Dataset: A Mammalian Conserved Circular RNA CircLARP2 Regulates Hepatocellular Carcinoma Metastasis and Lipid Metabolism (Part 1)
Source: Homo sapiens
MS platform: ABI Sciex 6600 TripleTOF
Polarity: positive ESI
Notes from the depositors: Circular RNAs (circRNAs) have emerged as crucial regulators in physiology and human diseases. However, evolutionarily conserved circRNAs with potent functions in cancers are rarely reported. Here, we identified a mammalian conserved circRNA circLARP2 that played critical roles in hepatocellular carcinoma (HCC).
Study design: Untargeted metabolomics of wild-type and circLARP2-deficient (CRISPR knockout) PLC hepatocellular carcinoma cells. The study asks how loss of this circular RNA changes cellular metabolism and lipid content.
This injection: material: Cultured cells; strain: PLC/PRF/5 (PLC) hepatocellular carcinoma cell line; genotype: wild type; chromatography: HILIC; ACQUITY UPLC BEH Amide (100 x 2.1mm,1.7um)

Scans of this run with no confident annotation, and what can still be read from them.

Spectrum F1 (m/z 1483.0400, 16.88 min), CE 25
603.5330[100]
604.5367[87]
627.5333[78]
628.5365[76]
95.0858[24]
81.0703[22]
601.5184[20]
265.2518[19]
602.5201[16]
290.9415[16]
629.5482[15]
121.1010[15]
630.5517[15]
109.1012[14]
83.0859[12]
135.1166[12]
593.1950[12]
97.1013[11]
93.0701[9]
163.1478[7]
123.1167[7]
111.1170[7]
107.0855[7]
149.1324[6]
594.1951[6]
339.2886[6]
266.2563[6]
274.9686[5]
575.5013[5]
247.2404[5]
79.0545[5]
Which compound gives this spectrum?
Fragments with one fitting formula: 163.1478 C12H19+, 149.1324 C11H17+, 135.1166 C10H15+, 123.1167 C9H15+, 121.1010 C9H13+, 111.1170 C8H15+, 109.1012 C8H13+, 107.0855 C8H11+, 97.1013 C7H13+, 95.0858 C7H11+, 93.0701 C7H9+, 83.0859 C6H11+, 81.0703 C6H9+. Formula: undetermined. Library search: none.

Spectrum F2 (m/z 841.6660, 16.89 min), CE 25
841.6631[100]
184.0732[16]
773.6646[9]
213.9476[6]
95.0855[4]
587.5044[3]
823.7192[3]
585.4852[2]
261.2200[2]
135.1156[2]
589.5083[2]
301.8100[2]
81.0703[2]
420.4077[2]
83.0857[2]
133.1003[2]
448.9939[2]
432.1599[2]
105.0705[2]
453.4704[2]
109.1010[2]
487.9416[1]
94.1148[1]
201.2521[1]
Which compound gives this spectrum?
Fragments with one fitting formula: 109.1010 C8H13+, 95.0855 C7H11+, 83.0857 C6H11+, 81.0703 C6H9+. Formula: undetermined. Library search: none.

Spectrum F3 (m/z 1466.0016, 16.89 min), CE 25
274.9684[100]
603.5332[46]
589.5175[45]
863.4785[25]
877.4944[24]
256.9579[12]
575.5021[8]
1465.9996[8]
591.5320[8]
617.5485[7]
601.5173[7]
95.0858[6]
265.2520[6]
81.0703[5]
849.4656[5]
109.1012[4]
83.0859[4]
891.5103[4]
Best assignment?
Fragments with one fitting formula: 95.0858 C7H11+, 81.0703 C6H9+. Formula: undetermined. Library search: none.
